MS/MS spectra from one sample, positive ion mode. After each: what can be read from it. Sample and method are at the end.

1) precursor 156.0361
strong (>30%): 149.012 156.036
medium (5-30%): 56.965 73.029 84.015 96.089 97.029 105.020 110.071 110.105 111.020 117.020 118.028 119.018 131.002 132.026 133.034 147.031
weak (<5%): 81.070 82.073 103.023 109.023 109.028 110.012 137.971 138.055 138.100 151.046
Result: Not annotated. tR 4.1 min.

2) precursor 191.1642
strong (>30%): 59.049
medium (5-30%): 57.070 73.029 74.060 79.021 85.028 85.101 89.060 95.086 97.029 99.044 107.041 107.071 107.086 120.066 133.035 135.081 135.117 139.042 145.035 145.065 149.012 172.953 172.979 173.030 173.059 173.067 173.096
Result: Likely formula C10H22O3 ([M+H]+, ion C10H23O3+). tR 4.2 min.

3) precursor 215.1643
strong (>30%): 80.948 127.112 [C8H15O+ (C4H8O2 lost)]
medium (5-30%): 71.049 [C4H7O+ (C8H16O2 lost)] 81.070 [C6H9+ (C6H14O3 lost)] 85.059 96.922 97.065 [C6H9O+ (C6H14O2 lost)] 101.060 [C5H9O2+ (C7H14O lost)] 109.101 [C8H13+ (C4H10O3 lost)] 123.081 147.065 156.954 169.098 172.989 173.118 [C9H17O3+ (C3H6 lost)] 183.113
weak (<5%): 57.034 [C3H5O+ (C9H18O2 lost)] 57.070 [C4H9+ (C8H14O3 lost)] 86.097 93.070 [C7H9+ (C5H14O3 lost)] 98.919 109.105 121.034 127.076 [C7H11O2+ (C5H12O lost)] 152.991 189.892 194.005 196.988
Result: Ion formula probably C12H23O3+. tR 4.2 min.

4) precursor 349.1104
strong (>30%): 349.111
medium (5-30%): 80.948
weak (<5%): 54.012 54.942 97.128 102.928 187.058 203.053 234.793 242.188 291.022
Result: Losses from the precursor: C6H10O4 to 203.053, C6H10O5 to 187.058. tR 4.3 min.

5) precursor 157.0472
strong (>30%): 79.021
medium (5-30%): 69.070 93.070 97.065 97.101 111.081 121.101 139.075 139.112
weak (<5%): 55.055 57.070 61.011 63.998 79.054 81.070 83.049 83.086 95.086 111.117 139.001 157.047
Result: Ion formula probably C5H10NaO4+. Some main peaks are unassigned, so the spectrum may be mixed. tR 4.1 min.

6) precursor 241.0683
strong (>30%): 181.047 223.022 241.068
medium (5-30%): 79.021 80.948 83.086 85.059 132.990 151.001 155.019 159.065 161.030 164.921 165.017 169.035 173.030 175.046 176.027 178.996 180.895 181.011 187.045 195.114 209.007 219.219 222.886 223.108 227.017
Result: Ion formula C9H14NaO6+; adduct and structure open. tR 4.1 min.

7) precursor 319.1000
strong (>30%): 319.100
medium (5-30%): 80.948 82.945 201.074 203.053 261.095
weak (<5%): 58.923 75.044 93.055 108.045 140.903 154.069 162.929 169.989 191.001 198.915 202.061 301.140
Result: Likely formula C11H20O9 ([M+Na]+, ion C11H20NaO9+). tR 4.2 min.

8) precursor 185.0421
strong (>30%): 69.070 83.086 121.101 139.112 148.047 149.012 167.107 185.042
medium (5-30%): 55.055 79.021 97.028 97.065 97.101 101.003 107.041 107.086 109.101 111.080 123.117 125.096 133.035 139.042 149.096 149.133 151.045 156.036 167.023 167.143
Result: Ion formula probably C6H10NaO5+. tR 4.1 min.

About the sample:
Source given for the study: environmental samples
Method: laboratory 24
Extract: PPL solid-phase extraction
Material: algae extract 45% in marine DOM
Title: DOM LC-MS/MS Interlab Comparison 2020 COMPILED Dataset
